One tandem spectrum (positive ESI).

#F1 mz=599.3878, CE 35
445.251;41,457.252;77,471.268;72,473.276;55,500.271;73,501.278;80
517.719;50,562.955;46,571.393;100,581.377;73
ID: Losses from the precursor: H2O to 581.377, CO to 571.393. Candidate ion formulas, none certain: C43H51O2+, score 0.78. The first would be C43H50O2 as [M+H]+. If C43H51O2+: assigned ions: 581.377 C43H49O+, 571.393 C42H51O+, 501.278 C36H37O2+, 471.268 C35H35O+, 457.252 C34H33O+, 445.251 C33H33O+. RT 5228 s.

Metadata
Listed for the study as a whole: Petroselinum crispum, blank sample
Mass spectrometer: LTQ-FT (Thermo Fisher Scientific)
Sample metadata: tissue: root; cultivar: Paramount; treatment: cultivation shelf grown
Study: LC-MS analysis of parsley
